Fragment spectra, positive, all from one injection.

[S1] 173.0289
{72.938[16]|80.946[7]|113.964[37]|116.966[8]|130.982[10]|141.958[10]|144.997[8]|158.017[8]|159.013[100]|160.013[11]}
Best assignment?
Reads as inorganic or metal-containing ion. tR 1323 s.

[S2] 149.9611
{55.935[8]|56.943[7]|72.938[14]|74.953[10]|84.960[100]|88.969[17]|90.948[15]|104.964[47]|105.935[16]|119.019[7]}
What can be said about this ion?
Reads as inorganic or metal-containing ion. tR 1321 s.

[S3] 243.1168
{84.960[14]|91.055[5] = C7H7+|102.092[5]|165.070[66] = C13H9+ (loss of C6H6)|166.073[11]|200.918[5]|216.914[5]|228.093[9] = C18H12+•|229.074[6]|243.117[100] = C19H15+ (precursor)}
What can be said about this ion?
[M+H-H2O]+ of C19H16O; best candidate, uncertain: Triphenylmethanol, OC(c1ccccc1)(c1ccccc1)c1ccccc1. tR 1319 s.
Chance of each structure: 0.56 Triphenylmethanol, OC(c1ccccc1)(c1ccccc1)c1ccccc1 as [M+H-H2O]+ | 0.03 9-phenyl-9H-fluorene, c1ccc(C2c3ccccc3-c3ccccc32)cc1 as [M+H]+ | 0.41 not listed

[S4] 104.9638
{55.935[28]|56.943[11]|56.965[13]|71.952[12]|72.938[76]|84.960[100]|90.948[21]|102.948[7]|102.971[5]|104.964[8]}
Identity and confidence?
Reads as inorganic or metal-containing ion. tR 1318 s.

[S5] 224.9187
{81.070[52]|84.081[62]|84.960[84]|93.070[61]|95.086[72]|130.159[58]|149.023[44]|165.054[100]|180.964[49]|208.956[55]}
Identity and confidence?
No confident match or formula. tR 1318 s.

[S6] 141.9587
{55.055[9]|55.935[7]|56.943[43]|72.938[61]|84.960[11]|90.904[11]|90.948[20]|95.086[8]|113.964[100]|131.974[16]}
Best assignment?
Reads as inorganic or metal-containing ion. tR 1317 s.

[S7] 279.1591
{57.071[20] = C4H9+|84.960[9]|149.023[100] = C8H5O3+|150.026[9]|208.883[6]|226.893[7]|235.169[5] = C15H23O2+ (loss of CO2)|237.908[4]|248.900[11]|266.909[3]}
Identity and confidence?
Likely formula C16H22O4 ([M+H]+, ion C16H23O4+). Class: Benzene and substituted derivatives. tR 1318 s.
Chance of each structure for C16H22O4 [M+H]+: 0.10 Octyl hydrogen phthalate, CCCCCCCCOC(=O)c1ccccc1C(=O)O | 0.08 Diisobutyl phthalate, CC(C)COC(=O)c1ccccc1C(=O)OCC(C)C | 0.06 MEHP, CCCCC(CC)COC(=O)c1ccccc1C(=O)O | 0.06 Dibutyl phthalate, CCCCOC(=O)c1ccccc1C(=O)OCCCC | 0.70 not listed

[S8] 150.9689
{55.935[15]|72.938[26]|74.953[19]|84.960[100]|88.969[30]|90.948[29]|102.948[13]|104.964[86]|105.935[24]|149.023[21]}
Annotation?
Reads as inorganic or metal-containing ion. tR 1322 s.

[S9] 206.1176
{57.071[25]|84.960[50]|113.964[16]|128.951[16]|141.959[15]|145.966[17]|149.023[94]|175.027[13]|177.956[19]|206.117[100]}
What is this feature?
No confident match or formula. tR 1322 s.

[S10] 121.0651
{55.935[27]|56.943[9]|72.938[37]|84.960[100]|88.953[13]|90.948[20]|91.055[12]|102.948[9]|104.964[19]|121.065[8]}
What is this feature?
Ion formula probably C8H9O+. This spectrum alone may not be enough to confirm it. Much of the strong signal is not assigned to this ion. tR 1322 s.

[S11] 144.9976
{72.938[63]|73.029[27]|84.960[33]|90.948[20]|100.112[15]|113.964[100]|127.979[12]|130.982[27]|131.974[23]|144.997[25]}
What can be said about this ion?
Reads as inorganic or metal-containing ion. tR 1321 s.

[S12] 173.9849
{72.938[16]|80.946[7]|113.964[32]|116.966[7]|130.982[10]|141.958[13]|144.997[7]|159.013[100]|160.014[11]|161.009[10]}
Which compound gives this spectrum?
Reads as inorganic or metal-containing ion. tR 1319 s.

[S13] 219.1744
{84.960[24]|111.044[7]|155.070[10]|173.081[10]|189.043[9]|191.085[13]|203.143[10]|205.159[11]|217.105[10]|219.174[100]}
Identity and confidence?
Ion formula C15H23O+; adduct and structure open. tR 1321 s.

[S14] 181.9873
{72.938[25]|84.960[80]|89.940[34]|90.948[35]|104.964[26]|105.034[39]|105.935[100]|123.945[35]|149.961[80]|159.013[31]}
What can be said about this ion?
Reads as inorganic or metal-containing ion. tR 1319 s.

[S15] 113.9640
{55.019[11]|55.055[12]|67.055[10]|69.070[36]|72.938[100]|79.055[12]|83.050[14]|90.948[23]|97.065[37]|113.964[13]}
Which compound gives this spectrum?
Probably not a sample metabolite as such: iron adduct ion, FeC2H4NO+. tR 1321 s.

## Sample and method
Organism or sample type: Nelumbo nucifera
Instrument: Q Exactive
Study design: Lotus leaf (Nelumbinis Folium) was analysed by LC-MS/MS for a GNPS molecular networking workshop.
Material: leaf
Method: Q Exactive
Dataset: Workshop molecular network
Tags: Lotus leaf (Nelumbinis Folium), GNPS
Repository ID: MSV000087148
